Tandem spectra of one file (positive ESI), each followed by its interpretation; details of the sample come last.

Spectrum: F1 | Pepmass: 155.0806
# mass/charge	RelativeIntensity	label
155.0806	100	C7H11N2O2+ precursor
137.0693	33	C7H9N2O+ (H2O lost)
107.0592	15	C6H7N2+ (CH4O2 lost)
108.0678	11	C6H8N2+•
109.0763	8	C6H9N2+ (CH2O2 lost)
125.0726	5
113.9626	5
138.0759	3
133.0905	3
136.0730	2
128.0331	2
131.0150	2
120.0697	2
153.0491	2
Annotation: Likely formula C7H10N2O2 ([M+H]+, ion C7H11N2O2+). A better scan would help confirm this. Estimated probability 0.87. tR 32 s.
Possible structures for C7H10N2O2 [M+H]+ (probability): COc1ncc(C)nc1CO (in silico) 0.07; Cc1ncc(CO)c(CO)n1 (in silico) 0.03; something else 0.90

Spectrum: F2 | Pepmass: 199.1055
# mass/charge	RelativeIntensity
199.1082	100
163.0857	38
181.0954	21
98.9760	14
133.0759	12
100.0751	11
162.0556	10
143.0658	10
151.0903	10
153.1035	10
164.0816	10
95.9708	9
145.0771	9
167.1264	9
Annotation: Losses from the precursor: H2O to 181.0954. tR 42 s.

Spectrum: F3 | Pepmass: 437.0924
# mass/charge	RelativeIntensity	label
230.0426	100	C12H8NO4+
231.0417	23
140.0661	10
286.1087	10
435.2299	10
139.0392	9	C7H7O3+
272.0803	8
219.0853	8
297.1183	8
163.0533	7	C13H7+
313.1557	7
328.0680	7
275.1342	7
411.0768	7	C18H16N2NaO8+ (C2H2 lost)
Annotation: Likely formula C10H9NO4 ([2M+Na]+, ion C20H18N2NaO8+). This ion alone may not settle the call. Estimated probability 0.82. tR 62 s.

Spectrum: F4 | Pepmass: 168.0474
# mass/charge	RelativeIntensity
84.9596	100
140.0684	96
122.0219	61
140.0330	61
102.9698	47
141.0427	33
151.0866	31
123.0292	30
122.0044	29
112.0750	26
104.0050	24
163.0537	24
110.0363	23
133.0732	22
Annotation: Ion formula probably C7H7N2O3+. The selected precursor is its M+1 isotope peak. tR 65 s.

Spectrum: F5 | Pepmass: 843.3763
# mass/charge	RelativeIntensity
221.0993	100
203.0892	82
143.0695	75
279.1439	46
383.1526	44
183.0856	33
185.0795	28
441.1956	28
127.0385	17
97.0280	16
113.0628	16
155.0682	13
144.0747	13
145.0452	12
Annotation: Low-mass fragments fit 127.0385 C6H7O3+, 97.0280 C5H5O2+. tR 111 s.

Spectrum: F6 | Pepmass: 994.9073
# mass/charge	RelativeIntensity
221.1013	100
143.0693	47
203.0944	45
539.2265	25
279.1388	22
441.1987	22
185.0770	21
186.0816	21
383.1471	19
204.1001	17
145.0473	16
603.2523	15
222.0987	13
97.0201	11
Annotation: Unassigned. tR 130 s.

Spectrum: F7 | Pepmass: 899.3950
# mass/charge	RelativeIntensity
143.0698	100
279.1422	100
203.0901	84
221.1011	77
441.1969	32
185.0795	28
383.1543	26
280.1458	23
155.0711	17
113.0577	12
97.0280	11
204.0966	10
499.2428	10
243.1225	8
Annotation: Low-mass fragments fit 143.0698 C7H11O3+, 97.0280 C5H5O2+. tR 130 s.

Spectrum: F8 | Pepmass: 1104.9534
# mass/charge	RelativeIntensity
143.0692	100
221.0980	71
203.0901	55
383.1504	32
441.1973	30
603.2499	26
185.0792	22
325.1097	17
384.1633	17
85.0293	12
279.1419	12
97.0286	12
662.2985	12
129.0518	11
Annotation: Low-mass fragments fit 97.0286 C5H5O2+. tR 136 s.

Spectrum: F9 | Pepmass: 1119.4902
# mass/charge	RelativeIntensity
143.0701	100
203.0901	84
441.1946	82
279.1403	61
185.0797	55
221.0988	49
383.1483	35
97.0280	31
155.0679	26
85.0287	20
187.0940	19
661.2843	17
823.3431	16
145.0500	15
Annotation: Low-mass fragments fit 143.0701 C7H11O3+, 97.0280 C5H5O2+, 85.0287 C4H5O2+. tR 137 s.

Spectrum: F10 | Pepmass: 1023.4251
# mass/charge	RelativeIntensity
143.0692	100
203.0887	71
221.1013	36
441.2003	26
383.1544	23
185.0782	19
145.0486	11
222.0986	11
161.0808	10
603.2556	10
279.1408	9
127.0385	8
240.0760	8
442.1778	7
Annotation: Low-mass fragments fit 127.0385 C6H7O3+. tR 138 s.

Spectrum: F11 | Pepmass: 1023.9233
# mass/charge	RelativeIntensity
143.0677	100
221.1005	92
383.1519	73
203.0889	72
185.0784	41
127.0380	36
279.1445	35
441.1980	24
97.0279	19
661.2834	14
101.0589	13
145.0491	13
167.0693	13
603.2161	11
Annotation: Unknown. tR 139 s.

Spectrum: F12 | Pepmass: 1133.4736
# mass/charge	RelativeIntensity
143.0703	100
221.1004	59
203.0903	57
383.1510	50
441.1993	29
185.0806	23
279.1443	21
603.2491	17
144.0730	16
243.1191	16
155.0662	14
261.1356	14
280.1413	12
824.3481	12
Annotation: Low-mass fragments fit 143.0703 C7H11O3+. tR 140 s.

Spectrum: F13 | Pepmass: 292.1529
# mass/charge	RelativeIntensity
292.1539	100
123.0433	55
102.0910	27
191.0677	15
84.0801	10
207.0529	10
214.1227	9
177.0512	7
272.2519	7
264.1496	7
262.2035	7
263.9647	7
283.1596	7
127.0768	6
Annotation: Ion formula probably C16H22NO4+. tR 171 s.

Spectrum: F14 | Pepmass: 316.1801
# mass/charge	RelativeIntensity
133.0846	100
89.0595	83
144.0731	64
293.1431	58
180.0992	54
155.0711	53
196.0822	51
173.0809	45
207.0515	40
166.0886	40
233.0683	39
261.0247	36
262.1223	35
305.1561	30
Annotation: Low-mass fragments fit 89.0595 C4H9O2+. tR 178 s.

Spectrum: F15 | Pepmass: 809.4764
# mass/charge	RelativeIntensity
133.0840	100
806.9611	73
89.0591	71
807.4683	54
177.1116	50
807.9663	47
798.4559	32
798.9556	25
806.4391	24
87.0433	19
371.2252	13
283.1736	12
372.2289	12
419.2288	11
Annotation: Low-mass fragments fit 89.0591 C4H9O2+, 87.0433 C4H7O2+. tR 219 s.

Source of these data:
Sample origin: Homo sapiens
MS platform: maXis
Study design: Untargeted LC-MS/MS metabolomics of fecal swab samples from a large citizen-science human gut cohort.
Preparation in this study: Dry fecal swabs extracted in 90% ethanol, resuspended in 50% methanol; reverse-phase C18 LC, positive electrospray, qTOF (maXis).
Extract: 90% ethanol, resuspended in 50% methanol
Material: feces
Clinical group: unhealthy (not otherwise specified)
Dataset: AmericanGut3K dataset
